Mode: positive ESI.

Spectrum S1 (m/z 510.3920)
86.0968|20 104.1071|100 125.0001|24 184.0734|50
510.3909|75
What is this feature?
Likely the lipid LPC O-18:0 (C26H56NO6P, [M+H]+). Eluted at 858 s.
Fragment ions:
  510.3909 = C26H57NO6P+ precursor
  125.0001 = C2H6O4P+
  104.1071 = C5H14NO+
  86.0968 = C5H12N+

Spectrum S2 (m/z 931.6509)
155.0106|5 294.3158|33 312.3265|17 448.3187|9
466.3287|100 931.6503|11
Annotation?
Tentative composition C46H97N2O12P2+. Eluted at 862 s.
Fragment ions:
  931.6503 = C46H97N2O12P2+ precursor
  466.3287 = C23H49NO6P+
  448.3187 = C23H47NO5P+
  312.3265 = C20H42NO+
  294.3158 = C20H40N+
  155.0106 = C3H8O5P+

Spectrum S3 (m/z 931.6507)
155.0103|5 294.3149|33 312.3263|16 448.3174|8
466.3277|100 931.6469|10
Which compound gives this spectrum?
Tentative composition C46H97N2O12P2+. Eluted at 864 s.

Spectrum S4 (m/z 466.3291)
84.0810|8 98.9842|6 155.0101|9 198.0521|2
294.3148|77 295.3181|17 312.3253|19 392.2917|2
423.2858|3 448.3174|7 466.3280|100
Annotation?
The ion is C23H49NO6P+. Eluted at 872 s.

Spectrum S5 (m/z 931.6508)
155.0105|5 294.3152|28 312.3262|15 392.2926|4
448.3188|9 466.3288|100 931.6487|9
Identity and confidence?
Tentative composition C46H97N2O12P2+. Eluted at 877 s.
Fragment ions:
  931.6487 = C46H97N2O12P2+ precursor
  466.3288 = C23H49NO6P+
  448.3188 = C23H47NO5P+
  312.3262 = C20H42NO+
  294.3152 = C20H40N+
  155.0105 = C3H8O5P+

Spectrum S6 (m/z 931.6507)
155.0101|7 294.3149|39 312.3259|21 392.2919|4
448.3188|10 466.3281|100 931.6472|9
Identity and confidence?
Tentative composition C46H97N2O12P2+. Eluted at 879 s.
Fragment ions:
  931.6472 = C46H97N2O12P2+ precursor
  466.3281 = C27H46O6+•
  448.3188 = C23H47NO5P+
  392.2919 = C20H43NO4P+
  312.3259 = C20H42NO+
  155.0101 = C3H8O5P+

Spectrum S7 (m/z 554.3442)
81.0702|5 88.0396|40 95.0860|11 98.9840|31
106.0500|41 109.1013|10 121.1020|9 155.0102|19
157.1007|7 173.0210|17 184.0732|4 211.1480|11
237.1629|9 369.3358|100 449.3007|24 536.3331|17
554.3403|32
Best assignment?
Likely the lipid LPS 20:0 (C26H52NO9P, [M+H]+). A better scan would help confirm this. Eluted at 897 s.
Fragment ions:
  554.3403 = C26H53NO9P+ precursor
  369.3358 = C23H45O3+ (loss of C3H8NO6P)
  211.1480 = C16H19+
  173.0210 = C3H10O6P+
  157.1007 = C12H13+
  155.0102 = C3H8O5P+
  121.1020 = C9H13+
  109.1013 = C8H13+
  106.0500 = C3H8NO3+
  98.9840 = H4O4P+
  95.0860 = C7H11+
  88.0396 = C3H6NO2+
  81.0702 = C6H9+

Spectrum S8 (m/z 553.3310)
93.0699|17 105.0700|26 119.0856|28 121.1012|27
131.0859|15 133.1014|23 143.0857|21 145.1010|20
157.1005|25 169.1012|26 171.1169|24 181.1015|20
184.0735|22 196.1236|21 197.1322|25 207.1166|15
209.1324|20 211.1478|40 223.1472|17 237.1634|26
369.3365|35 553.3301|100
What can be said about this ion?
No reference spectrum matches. Formula: undetermined. Fragments with one fitting formula: 171.1169 C13H15+, 169.1012 C13H13+, 145.1010 C11H13+, 143.0857 C11H11+, 133.1014 C10H13+, 131.0859 C10H11+, 121.1012 C9H13+, 119.0856 C9H11+, 105.0700 C8H9+, 93.0699 C7H9+. Eluted at 908 s.

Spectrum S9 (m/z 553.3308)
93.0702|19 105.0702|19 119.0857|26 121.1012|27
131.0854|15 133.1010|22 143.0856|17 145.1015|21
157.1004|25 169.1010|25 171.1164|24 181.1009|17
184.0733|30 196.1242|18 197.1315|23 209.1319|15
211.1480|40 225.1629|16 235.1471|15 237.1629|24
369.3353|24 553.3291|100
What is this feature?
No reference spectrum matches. Formula: undetermined. Fragments with one fitting formula: 169.1010 C13H13+, 145.1015 C11H13+, 143.0856 C11H11+, 133.1010 C10H13+, 131.0854 C10H11+, 121.1012 C9H13+, 119.0857 C9H11+, 105.0702 C8H9+, 93.0702 C7H9+. Eluted at 909 s.

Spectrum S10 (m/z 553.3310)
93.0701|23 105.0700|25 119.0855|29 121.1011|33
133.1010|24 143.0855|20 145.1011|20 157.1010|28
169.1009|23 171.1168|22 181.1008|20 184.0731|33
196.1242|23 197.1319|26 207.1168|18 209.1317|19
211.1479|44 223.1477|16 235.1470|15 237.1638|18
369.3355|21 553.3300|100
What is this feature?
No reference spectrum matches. Formula: undetermined. Fragments with one fitting formula: 171.1168 C13H15+, 169.1009 C13H13+, 157.1010 C12H13+, 145.1011 C11H13+, 143.0855 C11H11+, 133.1010 C10H13+, 121.1011 C9H13+, 119.0855 C9H11+, 105.0700 C8H9+, 93.0701 C7H9+. Eluted at 911 s.

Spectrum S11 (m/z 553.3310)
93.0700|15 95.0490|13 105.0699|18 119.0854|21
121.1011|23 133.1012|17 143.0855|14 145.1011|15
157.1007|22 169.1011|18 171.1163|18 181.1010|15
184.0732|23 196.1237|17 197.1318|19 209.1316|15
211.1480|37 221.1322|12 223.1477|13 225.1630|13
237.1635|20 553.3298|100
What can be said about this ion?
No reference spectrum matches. Formula: undetermined. Fragments with one fitting formula: 169.1011 C13H13+, 145.1011 C11H13+, 143.0855 C11H11+, 133.1012 C10H13+, 121.1011 C9H13+, 119.0854 C9H11+, 105.0699 C8H9+, 95.0490 C6H7O+, 93.0700 C7H9+. Eluted at 923 s.

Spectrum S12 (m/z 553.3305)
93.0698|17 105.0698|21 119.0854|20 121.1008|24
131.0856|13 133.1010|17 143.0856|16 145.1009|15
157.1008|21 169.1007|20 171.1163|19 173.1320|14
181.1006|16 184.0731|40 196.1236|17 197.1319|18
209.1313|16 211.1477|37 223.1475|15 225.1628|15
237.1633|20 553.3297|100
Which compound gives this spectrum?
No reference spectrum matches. Formula: undetermined. Fragments with one fitting formula: 145.1009 C11H13+, 143.0856 C11H11+, 133.1010 C10H13+, 131.0856 C10H11+, 121.1008 C9H13+, 119.0854 C9H11+, 105.0698 C8H9+, 93.0698 C7H9+. Eluted at 926 s.

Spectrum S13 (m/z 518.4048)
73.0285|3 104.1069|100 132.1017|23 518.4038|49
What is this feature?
Tentative composition C28H56NO7+. Eluted at 935 s.
Candidates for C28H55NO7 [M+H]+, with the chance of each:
  LDGCC 18:0, CCCCCCCCCCCCCCCCCC(=O)OCC(O)COC(OCC[N+](C)(C)C)C(=O)[O-]: 0.33
  other: 0.67
Fragment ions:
  518.4038 = C28H56NO7+ precursor
  132.1017 = C6H14NO2+
  104.1069 = C5H14NO+

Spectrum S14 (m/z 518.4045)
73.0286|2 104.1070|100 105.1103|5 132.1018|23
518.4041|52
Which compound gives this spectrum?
Tentative composition C28H56NO7+. Eluted at 938 s.
Candidates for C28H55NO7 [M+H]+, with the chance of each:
  LDGCC 18:0, CCCCCCCCCCCCCCCCCC(=O)OCC(O)COC(OCC[N+](C)(C)C)C(=O)[O-]: 0.33
  other: 0.67
Fragment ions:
  518.4041 = C28H56NO7+ precursor
  132.1018 = C6H14NO2+
  104.1070 = C5H14NO+

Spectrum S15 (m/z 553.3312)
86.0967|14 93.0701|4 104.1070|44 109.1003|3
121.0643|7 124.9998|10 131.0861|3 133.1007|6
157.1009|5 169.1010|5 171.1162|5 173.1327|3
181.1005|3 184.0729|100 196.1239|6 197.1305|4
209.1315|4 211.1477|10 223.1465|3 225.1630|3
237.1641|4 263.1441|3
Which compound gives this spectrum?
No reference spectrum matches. Formula: undetermined. Fragments with one fitting formula: 169.1010 C13H13+, 157.1009 C12H13+, 104.1070 C5H14NO+, 86.0967 C5H12N+. Possible markers: 104.1070 (choline). Eluted at 949 s.

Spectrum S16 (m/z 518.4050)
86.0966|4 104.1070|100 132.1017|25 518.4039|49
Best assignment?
Tentatively LDGCC 18:0, CCCCCCCCCCCCCCCCCC(=O)OCC(O)COC(OCC[N+](C)(C)C)C(=O)[O-] or a related isomer (C28H55NO7, [M+H]+). Eluted at 950 s.
Candidates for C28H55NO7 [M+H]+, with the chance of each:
  LDGCC 18:0, CCCCCCCCCCCCCCCCCC(=O)OCC(O)COC(OCC[N+](C)(C)C)C(=O)[O-]: 0.61
  other: 0.39
Fragment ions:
  518.4039 = C28H56NO7+ precursor
  132.1017 = C6H14NO2+
  104.1070 = C5H14NO+
  86.0966 = C5H12N+

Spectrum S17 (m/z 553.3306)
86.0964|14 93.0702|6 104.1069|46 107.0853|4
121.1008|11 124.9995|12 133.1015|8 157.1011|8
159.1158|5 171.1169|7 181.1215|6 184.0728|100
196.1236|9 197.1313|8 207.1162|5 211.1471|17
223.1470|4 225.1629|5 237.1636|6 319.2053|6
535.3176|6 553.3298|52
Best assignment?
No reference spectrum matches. Formula: undetermined. Fragments with one fitting formula: 171.1169 C13H15+, 157.1011 C12H13+, 133.1015 C10H13+, 121.1008 C9H13+, 104.1069 C5H14NO+, 93.0702 C7H9+, 86.0964 C5H12N+. Possible markers: 104.1069 (choline). Eluted at 951 s.

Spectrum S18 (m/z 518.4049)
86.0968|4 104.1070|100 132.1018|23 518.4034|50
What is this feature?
Tentatively LDGCC 18:0, CCCCCCCCCCCCCCCCCC(=O)OCC(O)COC(OCC[N+](C)(C)C)C(=O)[O-] or a related isomer (C28H55NO7, [M+H]+). Eluted at 952 s.
Candidates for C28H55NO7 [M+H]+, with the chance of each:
  LDGCC 18:0, CCCCCCCCCCCCCCCCCC(=O)OCC(O)COC(OCC[N+](C)(C)C)C(=O)[O-]: 0.61
  other: 0.39
Fragment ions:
  518.4034 = C28H56NO7+ precursor
  132.1018 = C6H14NO2+
  104.1070 = C5H14NO+

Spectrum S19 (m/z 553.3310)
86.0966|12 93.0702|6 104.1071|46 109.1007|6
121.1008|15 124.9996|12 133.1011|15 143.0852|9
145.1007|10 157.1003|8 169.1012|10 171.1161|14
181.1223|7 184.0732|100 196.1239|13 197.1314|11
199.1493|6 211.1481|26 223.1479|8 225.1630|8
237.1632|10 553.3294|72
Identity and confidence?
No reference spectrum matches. Formula: undetermined. Fragments with one fitting formula: 169.1012 C13H13+, 143.0852 C11H11+, 133.1011 C10H13+, 104.1071 C5H14NO+, 93.0702 C7H9+, 86.0966 C5H12N+. Possible markers: 104.1071 (choline). Eluted at 952 s.

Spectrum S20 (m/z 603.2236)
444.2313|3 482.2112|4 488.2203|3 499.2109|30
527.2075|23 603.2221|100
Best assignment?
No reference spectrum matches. Tentative formulas, best first: C34H35O10+ (100% of fragment height). Eluted at 974 s.

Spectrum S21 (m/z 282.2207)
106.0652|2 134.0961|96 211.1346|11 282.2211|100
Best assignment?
Tentatively N-phenyl-4-(2,4,4-trimethylpentan-2-yl)aniline, CC(C)(C)CC(C)(C)c1ccc(Nc2ccccc2)cc1 (C20H27N, [M+H]+). Class: Benzene and substituted derivatives. Eluted at 984 s.
Candidates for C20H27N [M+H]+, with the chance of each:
  N-phenyl-4-(2,4,4-trimethylpentan-2-yl)aniline, CC(C)(C)CC(C)(C)c1ccc(Nc2ccccc2)cc1: 0.57
  DBDPA, CC(C)(C)c1ccc(Nc2ccc(C(C)(C)C)cc2)cc1: 0.10
  4-(2-methylheptan-2-yl)-N-phenylaniline, CCCCCC(C)(C)c1ccc(Nc2ccccc2)cc1: 0.06
  other: 0.27
Fragment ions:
  282.2211 = C20H28N+ precursor
  134.0961 = C9H12N+ (loss of C11H16)

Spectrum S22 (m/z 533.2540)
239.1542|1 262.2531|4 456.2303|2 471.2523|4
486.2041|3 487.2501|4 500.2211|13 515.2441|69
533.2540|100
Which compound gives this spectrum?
C33H33N4O3+; most likely C33H32N4O3 as [M+H]+. No structure assigned. Class: Tetrapyrroles and derivatives. Eluted at 1000 s.
Fragment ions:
  533.2540 = C33H33N4O3+ precursor
  515.2441 = C33H31N4O2+ (loss of H2O)
  500.2211 = C32H28N4O2+•
  487.2501 = C32H31N4O+ (loss of CH2O2)

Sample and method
Source: Orbicella faveolata
MS platform: impact II
Preparation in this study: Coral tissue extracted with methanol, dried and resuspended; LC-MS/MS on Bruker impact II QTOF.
This injection: setting: Looe; time: Summer; health: healthy (SCTLD absent); treatment: amoxicillin; material: coral tissue extract
Project: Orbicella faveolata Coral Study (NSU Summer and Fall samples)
